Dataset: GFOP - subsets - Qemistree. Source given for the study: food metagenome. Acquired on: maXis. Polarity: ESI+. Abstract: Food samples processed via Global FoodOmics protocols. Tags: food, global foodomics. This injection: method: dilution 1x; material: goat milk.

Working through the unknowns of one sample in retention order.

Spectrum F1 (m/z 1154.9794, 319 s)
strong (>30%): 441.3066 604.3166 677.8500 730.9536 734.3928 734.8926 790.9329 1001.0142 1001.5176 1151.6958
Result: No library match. No confident formula.

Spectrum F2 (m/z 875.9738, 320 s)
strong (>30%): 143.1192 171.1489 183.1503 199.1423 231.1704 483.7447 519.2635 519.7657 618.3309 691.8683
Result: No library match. No confident formula.

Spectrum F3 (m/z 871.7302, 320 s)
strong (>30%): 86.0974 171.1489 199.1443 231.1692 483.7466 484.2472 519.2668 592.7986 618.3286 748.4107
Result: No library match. No confident formula.

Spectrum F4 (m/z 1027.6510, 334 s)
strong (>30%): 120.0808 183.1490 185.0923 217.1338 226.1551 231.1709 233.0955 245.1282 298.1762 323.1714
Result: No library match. No confident formula. Small ions: 120.0808 C8H10N+. Often a marker: 120.0808 (phenylalanine immonium); isomers are possible.

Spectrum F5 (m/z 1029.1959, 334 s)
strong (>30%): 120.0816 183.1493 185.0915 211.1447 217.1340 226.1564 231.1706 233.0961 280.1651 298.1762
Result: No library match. No confident formula.

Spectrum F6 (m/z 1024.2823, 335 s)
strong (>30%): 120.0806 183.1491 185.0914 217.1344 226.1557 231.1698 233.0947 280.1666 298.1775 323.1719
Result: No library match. No confident formula. Small ions: 120.0806 C8H10N+. Often a marker: 120.0806 (phenylalanine immonium); isomers are possible.

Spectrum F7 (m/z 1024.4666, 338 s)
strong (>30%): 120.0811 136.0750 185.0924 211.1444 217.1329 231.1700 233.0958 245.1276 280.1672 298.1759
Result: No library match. No confident formula. Small ions: 120.0811 C8H10N+. Often a marker: 120.0811 (phenylalanine immonium); isomers are possible.

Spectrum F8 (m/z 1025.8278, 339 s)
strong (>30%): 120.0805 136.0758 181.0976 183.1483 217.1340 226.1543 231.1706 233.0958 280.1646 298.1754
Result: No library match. No confident formula. Small ions: 136.0758 C8H10NO+, 120.0805 C8H10N+. Often a marker: 136.0758 (tyrosine immonium), 120.0805 (phenylalanine immonium); isomers are possible.

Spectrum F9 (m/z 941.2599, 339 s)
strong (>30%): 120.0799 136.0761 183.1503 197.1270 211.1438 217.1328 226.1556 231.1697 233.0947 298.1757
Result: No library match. No confident formula. Small ions: 136.0761 C8H10NO+. Often a marker: 136.0761 (tyrosine immonium); isomers are possible.

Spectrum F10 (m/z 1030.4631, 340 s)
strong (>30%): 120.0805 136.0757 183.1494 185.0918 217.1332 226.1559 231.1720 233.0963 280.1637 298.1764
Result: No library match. No confident formula. Small ions: 136.0757 C8H10NO+, 120.0805 C8H10N+. Often a marker: 136.0757 (tyrosine immonium), 120.0805 (phenylalanine immonium); isomers are possible.

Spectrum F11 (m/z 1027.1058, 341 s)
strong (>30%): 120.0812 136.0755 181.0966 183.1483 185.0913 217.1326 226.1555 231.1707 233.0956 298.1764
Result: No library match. No confident formula. Small ions: 136.0755 C8H10NO+, 120.0812 C8H10N+. Often a marker: 136.0755 (tyrosine immonium), 120.0812 (phenylalanine immonium); isomers are possible.

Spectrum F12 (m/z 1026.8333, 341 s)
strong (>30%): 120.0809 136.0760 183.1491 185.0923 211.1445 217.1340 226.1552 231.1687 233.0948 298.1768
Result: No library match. No confident formula. Small ions: 136.0760 C8H10NO+, 120.0809 C8H10N+. Often a marker: 136.0760 (tyrosine immonium), 120.0809 (phenylalanine immonium); isomers are possible.

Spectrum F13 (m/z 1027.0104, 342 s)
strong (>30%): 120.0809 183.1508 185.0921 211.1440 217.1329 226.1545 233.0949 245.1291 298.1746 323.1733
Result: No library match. No confident formula. Small ions: 120.0809 C8H10N+. Often a marker: 120.0809 (phenylalanine immonium); isomers are possible.

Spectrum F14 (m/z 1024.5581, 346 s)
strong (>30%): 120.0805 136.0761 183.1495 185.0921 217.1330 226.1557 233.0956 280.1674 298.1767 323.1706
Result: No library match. No confident formula. Small ions: 136.0761 C8H10NO+, 120.0805 C8H10N+. Often a marker: 136.0761 (tyrosine immonium), 120.0805 (phenylalanine immonium); isomers are possible.

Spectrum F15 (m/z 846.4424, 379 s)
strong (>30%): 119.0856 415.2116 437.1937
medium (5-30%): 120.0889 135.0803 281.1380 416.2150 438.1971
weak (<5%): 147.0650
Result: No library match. No confident formula. Small ions: 135.0803 C9H11O+, 119.0856 C9H11+.

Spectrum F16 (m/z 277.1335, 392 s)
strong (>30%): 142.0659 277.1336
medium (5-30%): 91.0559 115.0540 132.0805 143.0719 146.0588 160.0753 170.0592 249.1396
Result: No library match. No confident formula. Neutral losses: CO to 249.1396. Small ions: 142.0659 C10H8N+, 132.0805 C9H10N+, 115.0540 C9H7+.

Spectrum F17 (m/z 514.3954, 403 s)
strong (>30%): 89.0595 [C4H9O2+] 133.0862 [C6H13O3+] 177.1135
medium (5-30%): 71.0858 [C5H11+] 87.0438 [C4H7O2+] 127.1485 [C9H19+] 171.1763 215.2018 371.2294 [C16H35O9+] 497.3640
Result: [M+NH4]+ of C25H52O9; best candidate, uncertain: CCCCCCCCCOCCOCCOCCOCCOCCOCCOCCOCCO. Class: Organooxygen compounds.
Structure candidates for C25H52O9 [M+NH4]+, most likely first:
- CCCCCCCCCOCCOCCOCCOCCOCCOCCOCCOCCO, p=0.62
- none of these, p=0.38

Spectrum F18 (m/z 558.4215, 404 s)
strong (>30%): 89.0607 [C4H9O2+] 133.0857 [C6H13O3+] 177.1124 [C8H17O4+]
medium (5-30%): 85.1017 [C6H13+] 127.1508 171.1752 [C11H23O+] 215.2012 [C13H27O2+] 221.1367 259.2277 [C15H31O3+] 541.3928 [C27H57O10+]
Result: [M+NH4]+ of C27H56O10; best candidate, uncertain: CCCCCCCCCOCCOCCOCCOCCOCCOCCOCCOCCOCCO. Class: Organooxygen compounds.
Structure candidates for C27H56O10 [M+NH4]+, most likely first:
- CCCCCCCCCOCCOCCOCCOCCOCCOCCOCCOCCOCCO, p=0.52
- none of these, p=0.48

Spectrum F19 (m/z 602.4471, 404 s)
strong (>30%): 89.0609 133.0860 [C6H13O3+] 171.1734 177.1130 [C8H17O4+]
medium (5-30%): 215.1997 [C13H27O2+] 221.1390 [C10H21O5+] 259.2278 [C15H31O3+] 585.4202 [C29H61O11+] 586.4243 602.4451 [C29H64NO11+ (precursor)]
Result: [M+NH4]+ of C29H60O11; best candidate, uncertain: CCCCCCCCCOCCOCCOCCOCCOCCOCCOCCOCCOCCOCCO.
Structure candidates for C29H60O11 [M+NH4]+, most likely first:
- CCCCCCCCCOCCOCCOCCOCCOCCOCCOCCOCCOCCOCCO, p=0.58
- none of these, p=0.42

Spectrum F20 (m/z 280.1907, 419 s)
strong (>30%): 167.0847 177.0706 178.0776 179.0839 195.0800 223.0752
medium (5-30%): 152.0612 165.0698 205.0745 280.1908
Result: Ion formula C16H26NO3+; adduct and structure open. A better scan would help confirm this. Much of the strong signal is not assigned to this ion.

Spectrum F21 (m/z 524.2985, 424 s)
strong (>30%): 184.0734 [C5H15NO4P+]
medium (5-30%): 185.0789 339.2903 [C21H39O3+]
Result: Tentatively the lipid PC 16:1;O (C24H46NO9P, [M+H]+).

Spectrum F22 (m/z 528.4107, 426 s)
strong (>30%): 89.0603 [C4H9O2+] 133.0862 [C6H13O3+] 177.1126 [C8H17O4+]
medium (5-30%): 85.1026 141.1636 [C10H21+] 185.1902 [C12H25O+] 229.2173 [C14H29O2+] 273.2413 [C16H33O3+] 371.2247 511.3832 [C26H55O9+]
Result: Tentatively CCCCCCCCCCOCCOCCOCCOCCOCCOCCOCCOCCO or a related isomer (C26H54O9, [M+NH4]+). Class: Organooxygen compounds.
Structure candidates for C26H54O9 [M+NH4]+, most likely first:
- CCCCCCCCCCOCCOCCOCCOCCOCCOCCOCCOCCO, p=0.58
- CC(C)CCCCCCCOCCOCCOCCOCCOCCOCCOCCOCCO, p=0.04
- none of these, p=0.38

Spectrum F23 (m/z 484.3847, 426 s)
strong (>30%): 89.0600 [C4H9O2+] 133.0853 [C6H13O3+]
medium (5-30%): 71.0871 85.1036 141.1635 [C10H21+] 177.1127 [C8H17O4+] 185.1894 [C12H25O+] 327.2032 365.0997 467.3524
Result: Tentatively CCCCCCCCCCOCCOCCOCCOCCOCCOCCOCCO or a related isomer (C24H50O8, [M+NH4]+). Class: Organooxygen compounds.
Structure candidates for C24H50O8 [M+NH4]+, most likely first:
- CCCCCCCCCCOCCOCCOCCOCCOCCOCCOCCO, p=0.64
- none of these, p=0.36

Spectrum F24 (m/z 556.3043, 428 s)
strong (>30%): 415.2835 [C26H39O4+]
medium (5-30%): 145.1018 [C11H13+] 356.2951 [C24H38NO+] 416.2907 [C22H43NO4P+] 417.2948 475.2152 476.2177
weak (<5%): 91.0544 [C7H7+] 119.0848 [C9H11+] 131.0848 [C10H11+]
Result: Ion formula probably C28H47NO8P+.

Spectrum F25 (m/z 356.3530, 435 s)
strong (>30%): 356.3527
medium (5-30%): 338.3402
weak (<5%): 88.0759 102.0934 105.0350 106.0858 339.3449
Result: Ion formula C22H46NO2+; adduct and structure open.

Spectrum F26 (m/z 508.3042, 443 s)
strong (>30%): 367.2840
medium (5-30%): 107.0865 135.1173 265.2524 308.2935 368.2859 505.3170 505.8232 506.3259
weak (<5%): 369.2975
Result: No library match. No confident formula. Neutral losses: C2H8NO4P to 367.2840. Small ions: 135.1173 C10H15+.

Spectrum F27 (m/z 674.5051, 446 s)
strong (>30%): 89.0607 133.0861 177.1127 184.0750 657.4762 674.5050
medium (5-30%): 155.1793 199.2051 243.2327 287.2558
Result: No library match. No confident formula. Small ions: 155.1793 C11H23+, 133.0861 C6H13O3+. Often a marker: 133.0861 (polyethylene glycol unit); isomers are possible.

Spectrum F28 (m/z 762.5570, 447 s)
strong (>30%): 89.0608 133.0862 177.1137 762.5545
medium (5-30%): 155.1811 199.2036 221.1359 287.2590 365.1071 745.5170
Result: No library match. No confident formula. Small ions: 133.0862 C6H13O3+. Often a marker: 133.0862 (polyethylene glycol unit); isomers are possible.

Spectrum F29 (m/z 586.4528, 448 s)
strong (>30%): 89.0602 [C4H9O2+] 133.0861 [C6H13O3+] 177.1123 [C8H17O4+]
medium (5-30%): 85.1014 [C6H13+] 155.1799 [C11H23+] 199.2058 [C13H27O+] 243.2315 [C15H31O2+] 569.4249 [C29H61O10+] 570.4310 586.4525 [C29H64NO10+ (precursor)]
Result: Tentatively CCCCCCCCCCCOCCOCCOCCOCCOCCOCCOCCOCCOCCO or a related isomer (C29H60O10, [M+NH4]+). Class: Organooxygen compounds.
Structure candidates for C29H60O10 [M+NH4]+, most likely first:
- CCCCCCCCCCCOCCOCCOCCOCCOCCOCCOCCOCCOCCO, p=0.68
- none of these, p=0.32

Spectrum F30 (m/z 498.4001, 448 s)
strong (>30%): 89.0599 [C4H9O2+] 133.0856 [C6H13O3+] 177.1099
medium (5-30%): 85.1022 155.1803 [C11H23+] 199.2048 [C13H27O+] 243.2283 327.2031 481.3756 [C25H53O8+] 482.3783
Result: Tentatively CCCCCCCCCCCOCCOCCOCCOCCOCCOCCOCCO or a related isomer (C25H52O8, [M+NH4]+). Class: Organooxygen compounds.
Structure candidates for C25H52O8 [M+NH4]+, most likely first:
- CCCCCCCCCCCOCCOCCOCCOCCOCCOCCOCCO, p=0.54
- none of these, p=0.46

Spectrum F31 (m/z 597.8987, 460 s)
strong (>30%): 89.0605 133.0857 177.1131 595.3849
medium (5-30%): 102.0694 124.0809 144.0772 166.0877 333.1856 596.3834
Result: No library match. No confident formula. Small ions: 89.0605 C4H9O2+. Often a marker: 89.0605 (polyethylene glycol unit); isomers are possible.

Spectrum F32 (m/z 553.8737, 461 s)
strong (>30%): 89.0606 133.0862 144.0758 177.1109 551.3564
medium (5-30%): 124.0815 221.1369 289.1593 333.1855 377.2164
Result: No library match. No confident formula. Small ions: 133.0862 C6H13O3+. Often a marker: 133.0862 (polyethylene glycol unit); isomers are possible.

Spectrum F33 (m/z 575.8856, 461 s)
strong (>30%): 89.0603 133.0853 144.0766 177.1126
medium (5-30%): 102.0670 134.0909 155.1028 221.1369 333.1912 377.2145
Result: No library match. No confident formula. Small ions: 144.0766 C5H10N3O2+, 89.0603 C4H9O2+. Often a marker: 89.0603 (polyethylene glycol unit); isomers are possible.

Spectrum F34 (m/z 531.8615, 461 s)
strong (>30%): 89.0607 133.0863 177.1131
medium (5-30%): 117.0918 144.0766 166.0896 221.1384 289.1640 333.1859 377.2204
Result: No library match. No confident formula. Small ions: 144.0766 C5H10N3O2+, 133.0863 C6H13O3+. Often a marker: 133.0863 (polyethylene glycol unit); isomers are possible.
